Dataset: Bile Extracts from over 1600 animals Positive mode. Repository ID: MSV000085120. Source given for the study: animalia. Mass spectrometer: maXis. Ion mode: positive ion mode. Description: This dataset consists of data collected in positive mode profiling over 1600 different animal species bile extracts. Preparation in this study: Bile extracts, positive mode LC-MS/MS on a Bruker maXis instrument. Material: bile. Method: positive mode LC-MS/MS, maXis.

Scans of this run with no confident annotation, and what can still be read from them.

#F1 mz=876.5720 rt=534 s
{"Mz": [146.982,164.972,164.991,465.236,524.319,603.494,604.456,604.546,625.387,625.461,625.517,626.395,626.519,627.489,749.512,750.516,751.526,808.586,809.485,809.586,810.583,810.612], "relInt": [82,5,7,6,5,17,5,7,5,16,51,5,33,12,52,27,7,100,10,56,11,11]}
Tentative composition C47H84NNaO10P+. Another ion of the same compound would help confirm this.
Fragment ions: 164.991 C2H7NaO5P+ | 164.972 C5H3NaO3P+ | 146.982 C2H5NaO4P+

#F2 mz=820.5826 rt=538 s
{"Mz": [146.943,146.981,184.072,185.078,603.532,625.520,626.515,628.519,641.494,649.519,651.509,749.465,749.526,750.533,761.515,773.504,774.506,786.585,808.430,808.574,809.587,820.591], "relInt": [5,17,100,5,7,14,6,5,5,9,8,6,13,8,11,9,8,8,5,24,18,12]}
Tentative composition C47H83NO8P+.
Fragment ions: 820.591 C47H83NO8P+ precursor | 761.515 C44H74O8P+ (C3H9N lost) | 749.526 C47H74O5P+ (H9NO3 lost) | 603.532 C39H71O4+

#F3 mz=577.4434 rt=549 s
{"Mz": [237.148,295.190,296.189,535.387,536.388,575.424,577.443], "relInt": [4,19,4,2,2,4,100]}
Tentative composition C35H61O6+. A better scan would help confirm this.
Fragment ions: 577.443 C35H61O6+ precursor | 295.190 C17H27O4+ | 237.148 C14H21O3+

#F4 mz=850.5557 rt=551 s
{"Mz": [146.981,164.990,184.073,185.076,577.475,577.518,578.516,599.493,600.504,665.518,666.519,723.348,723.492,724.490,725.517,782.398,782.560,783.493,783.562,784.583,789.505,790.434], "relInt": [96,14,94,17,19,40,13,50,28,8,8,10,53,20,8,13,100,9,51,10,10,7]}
Tentative composition C45H82NNaO10P+. Another ion of the same compound would help confirm this.
Fragment ions: 789.505 C43H75NaO9P+ (C2H7NO lost) | 578.516 C36H68NO4+ | 146.981 C2H5NaO4P+

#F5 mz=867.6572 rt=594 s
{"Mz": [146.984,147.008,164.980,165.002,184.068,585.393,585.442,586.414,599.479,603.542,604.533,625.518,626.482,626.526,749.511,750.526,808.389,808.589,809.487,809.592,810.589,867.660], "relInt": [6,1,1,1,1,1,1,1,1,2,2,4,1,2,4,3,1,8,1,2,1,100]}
Tentative composition C49H92N2O8P+.
Fragment ions: 867.660 C49H92N2O8P+ precursor | 810.589 C45H83N2O8P+• | 808.589 C46H83NO8P+ (C3H9N lost) | 750.526 C42H75N2O7P+• | 626.526 C37H73NO4P+ | 585.442 C32H62N2O5P+ | 585.393 C32H58O7P+ | 146.984 C4H4O4P+

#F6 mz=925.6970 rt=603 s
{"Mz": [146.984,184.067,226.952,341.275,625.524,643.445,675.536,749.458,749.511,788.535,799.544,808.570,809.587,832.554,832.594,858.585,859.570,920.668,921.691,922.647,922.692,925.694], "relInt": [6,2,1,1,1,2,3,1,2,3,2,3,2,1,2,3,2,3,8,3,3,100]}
Tentative composition C52H98N2O9P+. A better scan would help confirm this.

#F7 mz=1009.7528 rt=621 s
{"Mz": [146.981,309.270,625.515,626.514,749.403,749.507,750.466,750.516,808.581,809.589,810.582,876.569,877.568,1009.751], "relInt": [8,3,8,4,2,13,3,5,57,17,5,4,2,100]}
Tentative composition C56H106NaO13+. Another ion of the same compound would help confirm this.

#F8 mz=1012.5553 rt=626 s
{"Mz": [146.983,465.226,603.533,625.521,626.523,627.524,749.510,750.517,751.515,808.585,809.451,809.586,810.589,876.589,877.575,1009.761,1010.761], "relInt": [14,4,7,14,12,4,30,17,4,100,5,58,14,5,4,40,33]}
Likely formula C53H84NO14P ([M+Na]+, ion C53H84NNaO14P+). A better scan would help confirm this.
Chance of each structure for C53H84NO14P [M+Na]+: Ridaforolimus, COC1CC2CCC(C)C(O)(O2)C(=O)C(=O)N2CCCCC2C(=O)OC(C(C)CC2CCC(OP(C)(C)=O)C(OC)C2)CC(=O)C(C)C=C(C)C(O)C(OC)C(=O)C(C)CC(C)C=CC=CC=C1C: 0.34 | COC1CC2CCC(C)C(O)(O2)C(=O)C(=O)N2CCCCC2C(=O)OC(C(C)CC2CCC(OP(C)(C)=O)C(OC)C2)CC(=O)C(C)=CC(C)C(O)C(OC)C(=O)C(C)CC(C)C=CC=CC=C1C: 0.06 | COC1CC2CCC(C)C(O)(O2)C(=O)C(=O)N2CCCCC2C(=O)OC(CCCC2CCC(OP(C)(C)=O)C(OC)C2)CC(=O)C(C)C=C(C)C(O)C(OC)C(=O)C(C)CC(C)C=CC=CC=C1C: 0.05 | COC1CC2CCC(C)C(O)(O2)C(=O)C(=O)N2CCCCC2C(=O)OC(C(C)CCOC2CCC(OP(C)(C)=O)CC2)CC(=O)C(C)C=C(C)C(O)C(OC)C(=O)C(C)CC(C)C=CC=CC=C1C: 0.04 | none of these: 0.51
Fragment ions: 808.585 C51H79NNaO5+ | 146.983 C2H5NaO4P+

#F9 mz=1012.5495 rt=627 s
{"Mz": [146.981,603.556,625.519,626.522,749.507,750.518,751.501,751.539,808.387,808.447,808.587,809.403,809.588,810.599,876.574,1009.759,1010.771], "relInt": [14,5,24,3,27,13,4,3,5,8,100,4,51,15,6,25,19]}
Likely formula C53H84NO14P ([M+Na]+, ion C53H84NNaO14P+). A better scan would help confirm this.
Chance of each structure for C53H84NO14P [M+Na]+: Ridaforolimus, COC1CC2CCC(C)C(O)(O2)C(=O)C(=O)N2CCCCC2C(=O)OC(C(C)CC2CCC(OP(C)(C)=O)C(OC)C2)CC(=O)C(C)C=C(C)C(O)C(OC)C(=O)C(C)CC(C)C=CC=CC=C1C: 0.38 | COC1CC2CCC(C)C(O)(O2)C(=O)C(=O)N2CCCCC2C(=O)OC(C(C)CC2CCC(OP(C)(C)=O)C(OC)C2)CC(=O)C(C)=CC(C)C(O)C(OC)C(=O)C(C)CC(C)C=CC=CC=C1C: 0.07 | COC1CC2CCC(C)C(O)(O2)C(=O)C(=O)N2CCCCC2C(=O)OC(CCCC2CCC(OP(C)(C)=O)C(OC)C2)CC(=O)C(C)C=C(C)C(O)C(OC)C(=O)C(C)CC(C)C=CC=CC=C1C: 0.05 | COC1CC2CCC(C)C(O)(O2)C(=O)C(=O)N2CCCCC2C(=O)OC(C(C)CCOC2CCC(OP(C)(C)=O)CC2)CC(=O)C(C)C=C(C)C(O)C(OC)C(=O)C(C)CC(C)C=CC=CC=C1C: 0.04 | COC1CC2CCC(C)C(O)(O2)C(=O)C(=O)N2CCCCC2C(=O)OC(C(C)CC2CCC(OC)C(OP(C)(C)=O)C2)CC(=O)C(C)C=C(C)C(O)C(OC)C(=O)C(C)CC(C)C=CC=CC=C1C: 0.03 | none of these: 0.43
Fragment ions: 810.599 C51H81NNaO5+ | 146.981 C2H5NaO4P+

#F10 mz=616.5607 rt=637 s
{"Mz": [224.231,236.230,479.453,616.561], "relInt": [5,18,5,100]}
Tentative composition C40H74NO3+. A better scan would help confirm this.

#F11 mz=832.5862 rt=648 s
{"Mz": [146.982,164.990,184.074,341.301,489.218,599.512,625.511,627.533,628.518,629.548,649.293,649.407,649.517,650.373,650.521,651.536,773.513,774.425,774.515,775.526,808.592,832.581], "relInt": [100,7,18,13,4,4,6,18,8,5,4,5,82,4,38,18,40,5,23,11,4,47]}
Tentative composition C46H84NNaO8P+.
Fragment ions: 832.581 C46H84NNaO8P+ precursor | 775.526 C43H77NaO8P+ (C3H7N lost) | 774.515 C43H76NaO8P+• | 773.513 C43H75NaO8P+ (C3H9N lost) | 146.982 C2H5NaO4P+

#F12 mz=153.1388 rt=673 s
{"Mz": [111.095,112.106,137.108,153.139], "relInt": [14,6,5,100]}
Tentative composition C9H17N2+. A better scan would help confirm this.

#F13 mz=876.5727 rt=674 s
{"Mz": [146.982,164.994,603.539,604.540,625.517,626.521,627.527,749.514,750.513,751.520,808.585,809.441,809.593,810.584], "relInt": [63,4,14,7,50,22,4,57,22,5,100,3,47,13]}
Tentative composition C47H84NNaO10P+. Another ion of the same compound would help confirm this.
Fragment ions: 146.982 C2H5NaO4P+

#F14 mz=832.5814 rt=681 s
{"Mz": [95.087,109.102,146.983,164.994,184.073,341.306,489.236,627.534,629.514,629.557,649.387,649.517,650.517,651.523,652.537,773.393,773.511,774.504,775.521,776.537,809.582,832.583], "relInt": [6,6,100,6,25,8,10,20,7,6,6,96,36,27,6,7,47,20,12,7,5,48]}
Tentative composition C46H84NNaO8P+.
Fragment ions: 832.583 C46H84NNaO8P+ precursor | 775.521 C43H77NaO8P+ (C3H7N lost) | 774.504 C42H74NNaO8P+ (C4H10 lost) | 773.511 C43H75NaO8P+ (C3H9N lost) | 649.387 C34H59NaO8P+ (C12H25N lost) | 489.236 C25H39NaO6P+ | 341.306 C21H41O3+ | 146.983 C4H4O4P+ | 109.102 C8H13+

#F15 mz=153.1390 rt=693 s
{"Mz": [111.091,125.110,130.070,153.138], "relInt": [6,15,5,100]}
Tentative composition C9H17N2+.

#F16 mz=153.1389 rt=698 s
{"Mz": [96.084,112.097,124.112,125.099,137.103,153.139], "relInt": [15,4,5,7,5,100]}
Tentative composition C9H17N2+. A better scan would help confirm this.

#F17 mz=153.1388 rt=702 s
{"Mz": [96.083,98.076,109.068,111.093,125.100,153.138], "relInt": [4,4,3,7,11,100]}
Tentative composition C9H17N2+. A better scan would help confirm this.

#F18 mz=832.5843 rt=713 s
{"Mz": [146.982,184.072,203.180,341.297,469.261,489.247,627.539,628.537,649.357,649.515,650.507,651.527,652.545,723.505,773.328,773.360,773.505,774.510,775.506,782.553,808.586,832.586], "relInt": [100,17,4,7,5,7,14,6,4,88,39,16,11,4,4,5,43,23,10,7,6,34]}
Tentative composition C46H84NNaO8P+. Likely class: Glycerophospholipids.
Fragment ions: 832.586 C46H84NNaO8P+ precursor | 773.505 C43H75NaO8P+ (C3H9N lost) | 628.537 C35H76NNaO4P+ | 203.180 C15H23+ | 146.982 C2H5NaO4P+

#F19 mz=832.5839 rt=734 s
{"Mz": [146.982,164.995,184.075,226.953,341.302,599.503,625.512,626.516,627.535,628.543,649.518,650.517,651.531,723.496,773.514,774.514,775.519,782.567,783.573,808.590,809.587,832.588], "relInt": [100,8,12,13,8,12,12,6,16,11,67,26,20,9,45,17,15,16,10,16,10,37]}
Tentative composition C46H84NNaO8P+. Likely class: Glycerophospholipids.
Fragment ions: 832.588 C46H84NNaO8P+ precursor | 775.519 C43H77NaO8P+ (C3H7N lost) | 774.514 C43H76NaO8P+• | 626.516 C40H68NO4+ | 146.982 C2H5NaO4P+
